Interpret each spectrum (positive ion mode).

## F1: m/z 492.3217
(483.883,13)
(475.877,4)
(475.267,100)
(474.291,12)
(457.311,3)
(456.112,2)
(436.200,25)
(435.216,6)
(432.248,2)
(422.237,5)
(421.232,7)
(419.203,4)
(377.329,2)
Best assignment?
Ion formula probably C28H47NO4P+. This ion alone may not settle the call. Some main peaks are unassigned, so the spectrum may be mixed. It comes off at 16.6 min.

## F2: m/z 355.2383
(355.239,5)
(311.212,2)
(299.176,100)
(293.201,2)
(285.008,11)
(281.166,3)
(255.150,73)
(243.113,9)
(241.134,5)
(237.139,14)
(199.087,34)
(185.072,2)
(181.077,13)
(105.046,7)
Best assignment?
Reads as calcium adduct ion (CaC18H37NO3+). It comes off at 16.6 min.

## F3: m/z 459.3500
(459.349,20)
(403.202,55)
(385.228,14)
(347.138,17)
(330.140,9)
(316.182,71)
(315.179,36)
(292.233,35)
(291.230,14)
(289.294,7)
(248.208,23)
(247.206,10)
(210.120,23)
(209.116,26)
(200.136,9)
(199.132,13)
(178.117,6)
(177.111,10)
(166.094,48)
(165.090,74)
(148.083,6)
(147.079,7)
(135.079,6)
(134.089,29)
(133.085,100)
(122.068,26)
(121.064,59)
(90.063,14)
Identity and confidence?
Low-mass fragments fit 133.085 C6H13O3+, 121.064 C8H9O+. Commonly read as 133.085 (polyethylene glycol unit), though other structures fit. No formula scored well. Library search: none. It comes off at 16.6 min.

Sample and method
Sample origin: Homo sapiens
MS platform: LTQ Orbitrap Velos
Study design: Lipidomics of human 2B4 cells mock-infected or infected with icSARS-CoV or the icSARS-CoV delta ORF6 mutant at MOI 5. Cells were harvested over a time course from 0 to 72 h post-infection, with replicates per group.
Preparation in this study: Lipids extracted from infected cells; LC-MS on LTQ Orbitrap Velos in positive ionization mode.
Treatment: mock infection
Dose: MOI 5
Strain: 2B4
Method: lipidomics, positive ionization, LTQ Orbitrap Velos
Time: 24 h post-infection
Material: cells
Project: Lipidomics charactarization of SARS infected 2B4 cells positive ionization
